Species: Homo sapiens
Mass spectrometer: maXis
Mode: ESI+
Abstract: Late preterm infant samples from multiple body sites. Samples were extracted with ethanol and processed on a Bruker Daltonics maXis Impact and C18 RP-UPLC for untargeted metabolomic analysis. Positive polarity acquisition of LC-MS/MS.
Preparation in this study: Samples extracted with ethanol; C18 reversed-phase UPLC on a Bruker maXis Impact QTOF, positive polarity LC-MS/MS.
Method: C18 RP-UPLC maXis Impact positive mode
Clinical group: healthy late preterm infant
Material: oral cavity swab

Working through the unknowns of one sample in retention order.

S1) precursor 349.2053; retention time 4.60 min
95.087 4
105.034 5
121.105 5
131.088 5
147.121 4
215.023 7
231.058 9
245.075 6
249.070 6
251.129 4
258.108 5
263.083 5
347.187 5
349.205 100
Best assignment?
Tentative composition C20H29O5+. A better scan would help confirm this.

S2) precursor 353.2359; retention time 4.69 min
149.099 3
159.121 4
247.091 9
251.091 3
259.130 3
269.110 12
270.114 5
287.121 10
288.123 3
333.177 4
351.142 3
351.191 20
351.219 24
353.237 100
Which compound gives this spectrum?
Tentative composition C20H33O5+. A better scan would help confirm this.

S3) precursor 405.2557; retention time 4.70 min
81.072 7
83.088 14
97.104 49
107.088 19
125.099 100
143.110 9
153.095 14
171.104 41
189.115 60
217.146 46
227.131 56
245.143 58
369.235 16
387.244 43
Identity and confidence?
Neutral losses: H2O to 387.244, 2 H2O to 369.235. No formula scored well. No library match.

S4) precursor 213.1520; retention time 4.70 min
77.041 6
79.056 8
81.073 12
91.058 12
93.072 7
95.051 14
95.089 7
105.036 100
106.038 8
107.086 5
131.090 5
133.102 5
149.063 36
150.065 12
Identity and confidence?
Small ions: 93.072 C7H9+, 79.056 C6H7+. No formula scored well. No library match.

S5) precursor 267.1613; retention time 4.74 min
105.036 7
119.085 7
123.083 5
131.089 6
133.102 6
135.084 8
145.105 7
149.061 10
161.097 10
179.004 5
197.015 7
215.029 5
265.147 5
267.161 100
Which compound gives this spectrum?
Tentative composition C15H23O4+.

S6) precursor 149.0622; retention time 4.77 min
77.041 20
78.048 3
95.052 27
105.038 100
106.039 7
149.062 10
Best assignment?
Candidate ion formulas, none certain: C6H13O2S+ (60% of fragment height). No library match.

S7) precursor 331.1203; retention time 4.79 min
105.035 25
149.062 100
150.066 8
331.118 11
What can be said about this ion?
Tentative composition C18H19O6+. A better scan would help confirm this. Some main peaks are unassigned, so the spectrum may be mixed.

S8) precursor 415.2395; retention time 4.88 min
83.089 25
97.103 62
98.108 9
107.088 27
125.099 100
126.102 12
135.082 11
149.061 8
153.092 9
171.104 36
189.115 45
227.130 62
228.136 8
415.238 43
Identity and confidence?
Small ions: 97.103 C7H13+. No formula scored well. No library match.

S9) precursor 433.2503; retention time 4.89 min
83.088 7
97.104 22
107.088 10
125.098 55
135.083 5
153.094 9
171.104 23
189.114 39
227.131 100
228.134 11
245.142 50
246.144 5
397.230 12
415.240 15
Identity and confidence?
Neutral losses: H2O to 415.240, 2 H2O to 397.230. Small ions: 107.088 C8H11+. No formula scored well. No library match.

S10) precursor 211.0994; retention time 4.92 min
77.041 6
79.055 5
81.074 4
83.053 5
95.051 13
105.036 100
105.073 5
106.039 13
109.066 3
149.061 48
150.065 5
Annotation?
Composition C11H15O4+; not identified further. A better scan would help confirm this. Some main peaks are unassigned, so the spectrum may be mixed.

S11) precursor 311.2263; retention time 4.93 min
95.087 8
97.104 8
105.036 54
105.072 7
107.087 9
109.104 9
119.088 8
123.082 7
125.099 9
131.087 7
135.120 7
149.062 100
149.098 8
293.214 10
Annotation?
Neutral losses: H2O to 293.214. Small ions: 107.087 C8H11+, 95.087 C7H11+. No formula scored well. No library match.

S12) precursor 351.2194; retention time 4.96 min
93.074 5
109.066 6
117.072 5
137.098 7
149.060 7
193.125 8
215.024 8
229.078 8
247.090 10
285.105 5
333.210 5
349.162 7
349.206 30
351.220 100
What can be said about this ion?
Neutral losses: H2O to 333.210. Composition C20H31O5+; not identified further. A better scan would help confirm this.

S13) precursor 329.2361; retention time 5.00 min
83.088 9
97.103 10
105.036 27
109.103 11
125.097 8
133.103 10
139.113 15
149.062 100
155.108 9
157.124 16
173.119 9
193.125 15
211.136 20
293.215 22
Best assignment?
Neutral losses: 2 H2O to 293.215. Composition C18H33O5+; not identified further. Some main peaks are unassigned, so the spectrum may be mixed.

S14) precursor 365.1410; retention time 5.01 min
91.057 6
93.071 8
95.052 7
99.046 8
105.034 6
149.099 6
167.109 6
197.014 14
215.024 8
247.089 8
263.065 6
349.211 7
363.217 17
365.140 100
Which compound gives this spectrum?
Tentative composition C20H22NaO5+. Another ion of the same compound would help confirm this.

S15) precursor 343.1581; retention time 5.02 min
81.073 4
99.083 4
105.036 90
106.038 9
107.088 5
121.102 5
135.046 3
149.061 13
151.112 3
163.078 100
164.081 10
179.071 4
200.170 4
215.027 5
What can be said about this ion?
Composition C20H23O5+; not identified further. A better scan would help confirm this. Some main peaks are unassigned, so the spectrum may be mixed.

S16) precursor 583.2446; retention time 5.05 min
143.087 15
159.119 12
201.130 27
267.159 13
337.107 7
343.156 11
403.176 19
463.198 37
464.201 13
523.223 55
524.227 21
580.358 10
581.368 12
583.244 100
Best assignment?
Neutral losses: C2H4O2 to 523.223. Tentative composition C28H39O13+. A better scan would help confirm this. Confidence 0.68.

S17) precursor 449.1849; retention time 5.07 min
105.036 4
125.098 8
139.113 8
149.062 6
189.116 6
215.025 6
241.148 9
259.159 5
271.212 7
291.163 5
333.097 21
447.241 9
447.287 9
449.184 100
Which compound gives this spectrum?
No formula scored well. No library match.

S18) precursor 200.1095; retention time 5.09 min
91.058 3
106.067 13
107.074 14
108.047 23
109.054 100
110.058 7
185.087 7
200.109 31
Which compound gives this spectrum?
Likely formula C13H13NO ([M+H]+, ion C13H14NO+). Likely class: Benzene and substituted derivatives. A better scan would help confirm this. Confidence 0.86.

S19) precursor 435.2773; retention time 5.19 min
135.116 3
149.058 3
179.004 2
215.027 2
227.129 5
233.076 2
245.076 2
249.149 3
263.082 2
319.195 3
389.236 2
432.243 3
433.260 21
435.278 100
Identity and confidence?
Tentative composition C25H39O6+. Another ion of the same compound would help confirm this.

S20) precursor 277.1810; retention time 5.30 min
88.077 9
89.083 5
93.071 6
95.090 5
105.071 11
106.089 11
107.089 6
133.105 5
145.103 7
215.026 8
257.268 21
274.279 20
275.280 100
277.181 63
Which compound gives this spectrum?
Composition C15H26NaO3+; not identified further. Some main peaks are unassigned, so the spectrum may be mixed.

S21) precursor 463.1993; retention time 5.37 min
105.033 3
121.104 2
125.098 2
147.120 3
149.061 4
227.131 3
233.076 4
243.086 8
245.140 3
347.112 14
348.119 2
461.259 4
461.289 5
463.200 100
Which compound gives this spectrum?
Tentative composition C22H32NaO9+. A better scan would help confirm this. Confidence 0.70.

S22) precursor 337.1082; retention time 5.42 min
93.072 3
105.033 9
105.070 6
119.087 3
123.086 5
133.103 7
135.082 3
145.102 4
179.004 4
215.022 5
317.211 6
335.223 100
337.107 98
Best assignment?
Tentative composition C18H18NaO5+. A better scan would help confirm this.

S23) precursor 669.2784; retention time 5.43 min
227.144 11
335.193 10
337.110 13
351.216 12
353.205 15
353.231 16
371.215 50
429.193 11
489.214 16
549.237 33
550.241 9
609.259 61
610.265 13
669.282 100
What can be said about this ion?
Neutral losses: C2H4O2 to 609.259, C6H12O6 to 489.214. Likely formula C30H46O15 ([M+Na]+, ion C30H46NaO15+). Confidence 0.74.

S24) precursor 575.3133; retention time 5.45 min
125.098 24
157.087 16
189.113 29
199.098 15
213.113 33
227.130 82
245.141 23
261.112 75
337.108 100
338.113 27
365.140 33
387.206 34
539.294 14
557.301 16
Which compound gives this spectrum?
Neutral losses: H2O to 557.301, 2 H2O to 539.294. Tentative composition C28H47O12+. A better scan would help confirm this. Confidence 0.62.

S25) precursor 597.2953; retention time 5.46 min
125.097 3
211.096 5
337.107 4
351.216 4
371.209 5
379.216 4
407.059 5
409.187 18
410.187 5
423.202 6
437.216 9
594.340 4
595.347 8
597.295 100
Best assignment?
Tentative composition C28H46NaO12+.

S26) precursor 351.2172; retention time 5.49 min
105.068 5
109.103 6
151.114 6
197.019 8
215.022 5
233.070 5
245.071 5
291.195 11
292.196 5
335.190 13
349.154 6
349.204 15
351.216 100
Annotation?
Neutral losses: C2H4O2 to 291.195. Tentative composition C20H31O5+. A better scan would help confirm this.

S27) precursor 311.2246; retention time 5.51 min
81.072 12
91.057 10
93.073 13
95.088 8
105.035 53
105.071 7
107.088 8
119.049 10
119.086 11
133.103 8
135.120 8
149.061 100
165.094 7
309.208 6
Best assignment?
Composition C18H31O4+; not identified further. A better scan would help confirm this. Confidence 0.97.

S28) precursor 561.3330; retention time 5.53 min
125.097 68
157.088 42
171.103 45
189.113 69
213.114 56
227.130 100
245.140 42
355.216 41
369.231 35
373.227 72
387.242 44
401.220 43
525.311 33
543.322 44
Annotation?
Neutral losses: H2O to 543.322, 2 H2O to 525.311. Tentative composition C28H49O11+.

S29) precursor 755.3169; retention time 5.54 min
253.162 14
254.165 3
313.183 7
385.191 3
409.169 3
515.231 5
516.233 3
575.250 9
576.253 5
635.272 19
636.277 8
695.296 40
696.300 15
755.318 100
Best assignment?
Neutral losses: C2H4O2 to 695.296, C6H12O6 to 575.250. Tentative composition C34H52NaO17+. Confidence 0.67.
